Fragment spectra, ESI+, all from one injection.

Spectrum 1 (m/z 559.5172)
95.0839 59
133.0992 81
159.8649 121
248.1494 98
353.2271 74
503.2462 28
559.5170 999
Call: Tentative composition C34H68N2NaO2+. This ion alone may not settle the call. It comes off at 12.7 min.

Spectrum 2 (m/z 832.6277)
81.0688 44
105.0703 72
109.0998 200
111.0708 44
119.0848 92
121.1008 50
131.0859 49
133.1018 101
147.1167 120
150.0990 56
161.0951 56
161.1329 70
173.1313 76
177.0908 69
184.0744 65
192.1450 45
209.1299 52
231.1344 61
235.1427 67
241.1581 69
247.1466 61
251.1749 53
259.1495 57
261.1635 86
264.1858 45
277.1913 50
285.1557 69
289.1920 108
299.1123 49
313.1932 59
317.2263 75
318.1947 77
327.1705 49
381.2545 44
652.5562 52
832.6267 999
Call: Low-mass fragments fit 161.1329 C12H17+, 147.1167 C11H15+, 133.1018 C10H13+, 131.0859 C10H11+, 121.1008 C9H13+, 119.0848 C9H11+, 105.0703 C8H9+. It comes off at 12.6 min.

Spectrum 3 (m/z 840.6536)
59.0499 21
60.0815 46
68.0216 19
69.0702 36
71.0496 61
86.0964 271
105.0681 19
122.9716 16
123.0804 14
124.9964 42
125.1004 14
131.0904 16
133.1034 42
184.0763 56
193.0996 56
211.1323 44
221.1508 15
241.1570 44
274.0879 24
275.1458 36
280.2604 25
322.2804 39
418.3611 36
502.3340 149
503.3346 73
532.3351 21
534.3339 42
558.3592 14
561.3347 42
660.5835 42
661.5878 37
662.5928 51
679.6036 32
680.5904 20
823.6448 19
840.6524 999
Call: Low-mass fragments fit 86.0964 C5H12N+, 71.0496 C4H7O+, 69.0702 C5H9+, 60.0815 C3H10N+, 59.0499 C3H7O+. It comes off at 12.7 min.

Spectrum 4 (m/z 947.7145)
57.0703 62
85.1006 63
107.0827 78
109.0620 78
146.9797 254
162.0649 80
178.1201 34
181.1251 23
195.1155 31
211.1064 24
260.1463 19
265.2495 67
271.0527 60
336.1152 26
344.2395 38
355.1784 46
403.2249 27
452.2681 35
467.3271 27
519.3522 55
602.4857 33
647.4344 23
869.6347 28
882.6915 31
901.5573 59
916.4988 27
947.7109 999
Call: Low-mass fragments fit 85.1006 C6H13+, 57.0703 C4H9+. It comes off at 12.7 min.

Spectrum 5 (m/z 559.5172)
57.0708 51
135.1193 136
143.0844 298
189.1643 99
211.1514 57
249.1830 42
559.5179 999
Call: Tentative composition C34H68N2NaO2+. This ion alone may not settle the call. It comes off at 12.7 min.

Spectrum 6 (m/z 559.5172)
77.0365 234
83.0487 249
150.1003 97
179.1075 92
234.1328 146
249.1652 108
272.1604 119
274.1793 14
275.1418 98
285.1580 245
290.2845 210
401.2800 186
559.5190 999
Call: The ion is C34H68N2NaO2+. This ion alone may not settle the call. It comes off at 12.7 min.

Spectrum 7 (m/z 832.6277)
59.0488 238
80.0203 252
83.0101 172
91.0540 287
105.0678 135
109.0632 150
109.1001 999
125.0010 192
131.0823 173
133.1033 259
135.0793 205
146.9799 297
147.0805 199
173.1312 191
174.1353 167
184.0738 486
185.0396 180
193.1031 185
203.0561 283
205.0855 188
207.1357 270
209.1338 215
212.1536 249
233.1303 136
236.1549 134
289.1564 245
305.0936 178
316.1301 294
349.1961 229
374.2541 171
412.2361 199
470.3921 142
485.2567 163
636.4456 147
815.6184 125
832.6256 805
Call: Low-mass fragments fit 91.0540 C7H7+, 59.0488 C3H7O+. It comes off at 12.6 min.

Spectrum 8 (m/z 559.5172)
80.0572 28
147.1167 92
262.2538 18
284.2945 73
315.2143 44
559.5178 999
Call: C34H68N2NaO2+; most likely C34H68N2O2 as [M+Na]+. No structure assigned. This ion alone may not settle the call. It comes off at 12.7 min.
Fragment ions: 147.1167 C11H15+; 262.2538 C18H32N+; 284.2945 C18H38NO+; 559.5178 C34H68N2NaO2+ precursor

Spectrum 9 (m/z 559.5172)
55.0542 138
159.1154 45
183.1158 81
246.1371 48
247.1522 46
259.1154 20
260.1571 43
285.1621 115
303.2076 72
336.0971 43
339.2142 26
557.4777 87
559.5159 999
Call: Tentative composition C34H68N2NaO2+. This ion alone may not settle the call. It comes off at 12.7 min.

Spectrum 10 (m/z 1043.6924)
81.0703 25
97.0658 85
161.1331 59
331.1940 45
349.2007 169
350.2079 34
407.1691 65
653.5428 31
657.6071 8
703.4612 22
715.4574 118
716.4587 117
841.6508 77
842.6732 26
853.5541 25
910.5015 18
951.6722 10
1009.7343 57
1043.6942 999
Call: Low-mass fragments fit 161.1331 C12H17+, 81.0703 C6H9+. It comes off at 12.6 min.

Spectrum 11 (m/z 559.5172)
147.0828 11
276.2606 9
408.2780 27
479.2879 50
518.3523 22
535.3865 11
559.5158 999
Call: The ion is C34H68N2NaO2+. This ion alone may not settle the call. It comes off at 12.6 min.

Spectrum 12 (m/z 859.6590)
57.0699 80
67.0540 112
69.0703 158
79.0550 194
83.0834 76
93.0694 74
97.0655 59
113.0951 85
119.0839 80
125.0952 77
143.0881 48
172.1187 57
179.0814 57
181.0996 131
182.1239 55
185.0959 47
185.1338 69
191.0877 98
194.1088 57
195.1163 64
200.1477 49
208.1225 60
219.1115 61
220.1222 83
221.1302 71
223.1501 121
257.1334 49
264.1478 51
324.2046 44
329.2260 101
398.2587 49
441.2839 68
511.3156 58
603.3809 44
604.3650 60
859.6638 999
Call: Low-mass fragments fit 172.1187 C6H14N5O+, 97.0655 C6H9O+, 93.0694 C7H9+, 79.0550 C6H7+, 69.0703 C5H9+, 67.0540 C5H7+, 57.0699 C4H9+. It comes off at 12.7 min.

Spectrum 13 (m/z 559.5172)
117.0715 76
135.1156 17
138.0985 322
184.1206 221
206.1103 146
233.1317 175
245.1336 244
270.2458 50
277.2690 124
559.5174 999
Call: Tentative composition C34H68N2NaO2+. This ion alone may not settle the call. It comes off at 12.6 min.

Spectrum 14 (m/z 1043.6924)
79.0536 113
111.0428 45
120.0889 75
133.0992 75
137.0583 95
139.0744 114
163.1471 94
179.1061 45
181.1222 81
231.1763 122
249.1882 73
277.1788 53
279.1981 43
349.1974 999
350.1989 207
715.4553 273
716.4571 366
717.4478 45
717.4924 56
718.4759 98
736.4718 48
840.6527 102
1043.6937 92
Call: Low-mass fragments fit 163.1471 C12H19+, 79.0536 C6H7+. It comes off at 12.6 min.

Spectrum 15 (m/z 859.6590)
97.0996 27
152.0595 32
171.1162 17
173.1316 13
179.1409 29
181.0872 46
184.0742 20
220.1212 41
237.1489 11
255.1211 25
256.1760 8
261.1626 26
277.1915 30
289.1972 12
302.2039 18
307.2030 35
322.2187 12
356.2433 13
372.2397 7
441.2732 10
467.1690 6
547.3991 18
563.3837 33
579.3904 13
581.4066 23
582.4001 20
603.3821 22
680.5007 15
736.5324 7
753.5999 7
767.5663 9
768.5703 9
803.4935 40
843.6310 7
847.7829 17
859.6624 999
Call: Low-mass fragments fit 173.1316 C13H17+, 171.1162 C13H15+. It comes off at 12.7 min.

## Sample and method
Organism or sample type: Tunicata
Mass spectrometer: 6545 Q-TOF LC/MS
Study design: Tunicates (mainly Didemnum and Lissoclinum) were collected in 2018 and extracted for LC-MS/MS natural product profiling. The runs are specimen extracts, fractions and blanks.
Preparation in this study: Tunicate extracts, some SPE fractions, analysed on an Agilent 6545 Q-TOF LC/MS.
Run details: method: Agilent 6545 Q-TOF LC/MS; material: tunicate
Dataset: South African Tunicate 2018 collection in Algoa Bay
